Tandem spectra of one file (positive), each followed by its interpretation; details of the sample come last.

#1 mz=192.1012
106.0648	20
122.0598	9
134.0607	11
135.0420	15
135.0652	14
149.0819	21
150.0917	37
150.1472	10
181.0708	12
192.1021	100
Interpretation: Ion formula C11H14NO2+; adduct and structure open. This scan alone may not settle the call. Observed at 2.4 min.

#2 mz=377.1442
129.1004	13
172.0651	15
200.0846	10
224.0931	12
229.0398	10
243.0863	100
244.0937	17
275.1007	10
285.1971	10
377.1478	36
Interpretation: [M+H]+ of C17H20N4O6; best candidate, uncertain: Riboflavin, Cc1cc2nc3c(=O)[nH]c(=O)nc-3n(CC(O)C(O)C(O)CO)c2cc1C. Class: Pteridines and derivatives. Observed at 2.7 min.
Chance of each structure for C17H20N4O6 [M+H]+: Riboflavin, Cc1cc2nc3c(=O)[nH]c(=O)nc-3n(CC(O)C(O)C(O)CO)c2cc1C, p=0.61; Cc1ccc2c(nc3c(=O)[nH]c(=O)nc-3n2CC(O)C(O)C(O)CO)c1C, p=0.04; not listed, p=0.35
Fragment ions: 224.0931: C11H14NO4+; 244.0937: C9H14N3O5+; 377.1478: C17H21N4O6+ precursor

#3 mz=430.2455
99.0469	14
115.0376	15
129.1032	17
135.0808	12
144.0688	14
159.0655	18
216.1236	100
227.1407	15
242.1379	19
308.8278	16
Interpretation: [M+H]+ of C21H35NO8, probably COC(=O)CCC(=O)OCCN1C(C)(C)CC(OC(=O)CCC(=O)OC)CC1(C)C. This scan alone may not settle the call. Observed at 3.3 min.
Chance of each structure for C21H35NO8 [M+H]+: COC(=O)CCC(=O)OCCN1C(C)(C)CC(OC(=O)CCC(=O)OC)CC1(C)C, p=0.72; not listed, p=0.28
Fragment ions: 135.0808: C9H11O+; 159.0655: C7H11O4+; 216.1236: C10H18NO4+; 242.1379: C12H20NO4+

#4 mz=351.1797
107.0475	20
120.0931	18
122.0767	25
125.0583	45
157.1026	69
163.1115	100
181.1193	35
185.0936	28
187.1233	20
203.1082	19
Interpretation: Best ion formula, uncertain: C19H27O6+. Some main peaks are unassigned, so the spectrum may be mixed. Observed at 4.1 min.

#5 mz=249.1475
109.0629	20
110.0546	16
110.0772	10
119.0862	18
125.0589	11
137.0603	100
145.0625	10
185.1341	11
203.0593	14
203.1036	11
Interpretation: Best ion formula, uncertain: C15H21O3+. Observed at 4.3 min.
Chance of each structure for C15H20O3 [M+H]+: Perezone, CC(C)=CCCC(C)C1=C(O)C(=O)C(C)=CC1=O, p=0.14; CC(C)=CCCC(C)C1=CC(=O)C(C)=C(O)C1=O, p=0.04; 1-(4-hydroxy-3-methoxyphenyl)oct-7-en-3-one, C=CCCCC(=O)CCc1ccc(O)c(OC)c1, p=0.03; not listed, p=0.79
Fragment ions: 119.0862: C9H11+; 125.0589: C7H9O2+; 137.0603: C8H9O2+; 185.1341: C14H17+ loss of CH2O2 + H2O

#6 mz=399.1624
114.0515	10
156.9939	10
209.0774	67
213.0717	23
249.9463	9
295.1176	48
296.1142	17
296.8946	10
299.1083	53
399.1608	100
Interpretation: Best ion formula, uncertain: C17H28NaO9+. Observed at 4.4 min.
Fragment ions: 209.0774: C9H14NaO4+; 299.1083: C12H20NaO7+; 399.1608: C17H28NaO9+ precursor

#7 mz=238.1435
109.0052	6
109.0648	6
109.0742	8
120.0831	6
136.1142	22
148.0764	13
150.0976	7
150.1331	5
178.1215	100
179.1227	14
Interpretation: C13H20NO3+; most likely C13H19NO3 as [M+H]+. No structure assigned. This scan alone may not settle the call. Observed at 4.6 min.
Fragment ions: 109.0648: C7H9O+; 148.0764: C9H10NO+ loss of C4H10O2; 178.1215: C11H16NO+ loss of C2H4O2

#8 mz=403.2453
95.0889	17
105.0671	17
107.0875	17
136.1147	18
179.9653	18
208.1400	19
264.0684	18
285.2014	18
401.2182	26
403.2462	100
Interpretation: Best ion formula, uncertain: C22H36NaO5+. Some main peaks are unassigned, so the spectrum may be mixed. Observed at 4.9 min.

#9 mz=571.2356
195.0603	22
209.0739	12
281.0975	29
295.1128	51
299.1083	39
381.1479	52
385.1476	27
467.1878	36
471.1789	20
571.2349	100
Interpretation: C25H40NaO13+; most likely C25H40O13 as [M+Na]+. No structure assigned. Observed at 5.2 min.
Chance of each structure for C25H40O13 [M+Na]+: COC(=O)CC(C)OC(=O)CC(C)OC(=O)CC(C)OC(=O)CC(C)OC(=O)CC(C)OC(=O)CC(C)O (in silico), p=0.18; CCC(O)C(=O)OC(CC)C(=O)OC(CC)C(=O)OC(CC)C(=O)OC(CC)C(=O)OC(CC)C(=O)OC, p=0.04; not listed, p=0.78
Fragment ions: 295.1128: C22H15O+; 571.2349: C25H40NaO13+ precursor

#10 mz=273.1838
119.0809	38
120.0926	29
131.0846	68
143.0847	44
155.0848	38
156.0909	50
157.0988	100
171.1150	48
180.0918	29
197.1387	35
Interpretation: Best ion formula, uncertain: C18H25O2+. Some main peaks are unassigned, so the spectrum may be mixed. Observed at 5.2 min.

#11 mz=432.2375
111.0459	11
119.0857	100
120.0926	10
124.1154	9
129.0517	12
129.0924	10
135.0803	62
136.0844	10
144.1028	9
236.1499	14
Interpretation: Ion formula C24H34NO6+; adduct and structure open. This scan alone may not settle the call. Observed at 5.4 min.
Fragment ions: 119.0857: C9H11+; 129.0924: C7H13O2+; 135.0803: C9H11O+; 144.1028: C7H14NO2+; 236.1499: C10H22NO5+

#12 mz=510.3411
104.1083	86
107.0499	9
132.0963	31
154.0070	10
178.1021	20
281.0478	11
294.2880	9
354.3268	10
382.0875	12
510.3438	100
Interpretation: Likely LDGCC 18:4, CCC=CCC=CCC=CCC=CCCCCC(=O)OCC(O)COC(OCC[N+](C)(C)C)C(=O)[O-] or a close isomer (C28H47NO7, [M+H]+). Class: Fatty Acyls. Observed at 5.4 min.
Chance of each structure: LDGCC 18:4, CCC=CCC=CCC=CCC=CCCCCC(=O)OCC(O)COC(OCC[N+](C)(C)C)C(=O)[O-] as [M+H]+, p=0.14; LDGCC 18:4, CCC=CCC=CCC=CCC=CCCCCC(=O)OCC(O)COC(OCC[N+](C)(C)C)C(=O)O as [M]+, p=0.03; not listed, p=0.83
Fragment ions: 104.1083: C5H14NO+; 107.0499: C7H7O+; 510.3438: C28H48NO7+ precursor

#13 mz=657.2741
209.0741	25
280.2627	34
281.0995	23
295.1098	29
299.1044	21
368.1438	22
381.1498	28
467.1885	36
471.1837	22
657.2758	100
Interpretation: C29H46NaO15+; most likely C29H46O15 as [M+Na]+. No structure assigned. This scan alone may not settle the call. Observed at 5.5 min.
Chance of each structure for C29H46O15 [M+Na]+: COC(=O)CC(C)OC(=O)CC(C)OC(=O)CC(C)OC(=O)CC(C)OC(=O)CC(C)OC(=O)CC(C)OC(=O)CC(C)O (in silico), p=0.17; not listed, p=0.83
Fragment ions: 281.0995: C12H18NaO6+; 381.1498: C17H26NaO8+; 657.2758: C29H46NaO15+ precursor

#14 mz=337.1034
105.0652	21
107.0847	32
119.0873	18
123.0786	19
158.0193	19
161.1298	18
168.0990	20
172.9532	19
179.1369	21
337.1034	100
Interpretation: Ion formula C18H18NaO5+; adduct and structure open. This ion alone may not settle the call. Observed at 5.6 min.

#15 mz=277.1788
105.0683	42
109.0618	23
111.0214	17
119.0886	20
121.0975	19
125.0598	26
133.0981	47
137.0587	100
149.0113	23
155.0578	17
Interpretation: Best ion formula, uncertain: C17H25O3+. Some main peaks are unassigned, so the spectrum may be mixed. Observed at 5.6 min.

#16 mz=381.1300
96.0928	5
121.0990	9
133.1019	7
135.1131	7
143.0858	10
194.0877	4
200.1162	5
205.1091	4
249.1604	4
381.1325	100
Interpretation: By mass alone: 143.0858 C11H11+, 133.1019 C10H13+. Observed at 5.6 min.

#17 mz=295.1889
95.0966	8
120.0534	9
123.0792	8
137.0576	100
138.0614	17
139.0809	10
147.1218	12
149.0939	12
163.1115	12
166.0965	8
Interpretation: Best ion formula, uncertain: C17H27O4+. This ion alone may not settle the call. Some main peaks are unassigned, so the spectrum may be mixed. Observed at 5.6 min.

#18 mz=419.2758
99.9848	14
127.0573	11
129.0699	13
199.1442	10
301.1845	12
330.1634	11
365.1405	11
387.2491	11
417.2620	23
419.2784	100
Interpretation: Mass differences fit CH4O to 387.2491. By mass alone: 129.0699 C10H9+. Observed at 5.7 min.

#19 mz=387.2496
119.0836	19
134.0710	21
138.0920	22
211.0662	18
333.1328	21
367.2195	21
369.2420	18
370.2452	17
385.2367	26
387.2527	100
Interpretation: Best ion formula, uncertain: C24H35O4+. The call may need more than this one scan. Some main peaks are unassigned, so the spectrum may be mixed. Observed at 5.7 min.

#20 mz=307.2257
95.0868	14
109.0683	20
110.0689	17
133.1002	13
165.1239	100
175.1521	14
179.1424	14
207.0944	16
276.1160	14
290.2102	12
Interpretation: Best ion formula, uncertain: C19H31O3+. This scan alone may not settle the call. Some main peaks are unassigned, so the spectrum may be mixed. Observed at 5.9 min.

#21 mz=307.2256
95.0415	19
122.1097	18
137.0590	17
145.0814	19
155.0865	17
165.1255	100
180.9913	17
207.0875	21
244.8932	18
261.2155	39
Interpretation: Best ion formula, uncertain: C19H31O3+. This scan alone may not settle the call. Some main peaks are unassigned, so the spectrum may be mixed. Observed at 5.9 min.

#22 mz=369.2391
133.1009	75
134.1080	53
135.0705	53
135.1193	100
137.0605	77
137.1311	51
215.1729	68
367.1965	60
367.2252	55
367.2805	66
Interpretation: Best ion formula, uncertain: C19H33N2O5+. The call may need more than this one scan. Observed at 6.4 min.

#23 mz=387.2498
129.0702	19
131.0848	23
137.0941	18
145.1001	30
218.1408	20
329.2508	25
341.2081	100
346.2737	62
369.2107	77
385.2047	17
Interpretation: Best ion formula, uncertain: C22H36NaO4+. Observed at 6.6 min.

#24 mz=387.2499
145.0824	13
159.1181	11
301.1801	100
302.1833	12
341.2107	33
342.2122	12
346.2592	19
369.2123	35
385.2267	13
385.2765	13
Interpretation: Best ion formula, uncertain: C22H36NaO4+. Observed at 6.6 min.

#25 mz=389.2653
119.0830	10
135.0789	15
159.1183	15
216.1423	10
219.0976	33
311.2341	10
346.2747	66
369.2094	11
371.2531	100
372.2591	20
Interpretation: Mass differences fit H2O to 371.2531. By mass alone: 159.1183 C12H15+. Observed at 6.7 min.

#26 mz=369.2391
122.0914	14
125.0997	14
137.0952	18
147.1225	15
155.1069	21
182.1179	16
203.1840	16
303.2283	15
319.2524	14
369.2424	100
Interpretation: Not annotated. Observed at 6.9 min.

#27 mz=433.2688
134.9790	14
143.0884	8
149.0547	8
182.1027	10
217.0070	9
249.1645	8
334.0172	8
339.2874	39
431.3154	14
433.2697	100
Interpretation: Unknown. Observed at 6.9 min.

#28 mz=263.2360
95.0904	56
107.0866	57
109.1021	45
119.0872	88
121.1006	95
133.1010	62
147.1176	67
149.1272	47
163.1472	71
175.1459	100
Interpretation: Ion formula C18H31O+; adduct and structure open. Some main peaks are unassigned, so the spectrum may be mixed. Observed at 7.0 min.

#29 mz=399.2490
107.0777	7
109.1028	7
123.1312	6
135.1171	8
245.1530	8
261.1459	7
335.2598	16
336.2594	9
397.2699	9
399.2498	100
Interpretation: Best ion formula, uncertain: C23H36NaO4+. This scan alone may not settle the call. Observed at 7.0 min.

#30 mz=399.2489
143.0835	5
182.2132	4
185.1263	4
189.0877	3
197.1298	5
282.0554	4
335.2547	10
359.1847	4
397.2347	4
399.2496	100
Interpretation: Best ion formula, uncertain: C23H36NaO4+. This scan alone may not settle the call. Observed at 7.1 min.

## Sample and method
Species: Oculina patagonica
Instrument: maXis
Study design: Oculina patagonica corals and the pathogens Vibrio mediterranei and Vibrio coralliilyticus were studied alone and together, in petri-dish cultures and in coral experiments at 20 and 28 °C. Corals were uninfected, infected, or exposed to vibrios enclosed in dialysis membranes. The aim was to see how Vibrio competition changes coral metabolomes.
Sample metadata: setting: 28 °C; method: C18 reversed phase, ESI positive, maXis Q-TOF; material: coral tissue; treatment: coral with the two vibrios in separate membranes
Data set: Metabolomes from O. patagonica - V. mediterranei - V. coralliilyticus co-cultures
Tags: Coral, vibrio, Coral bleaching
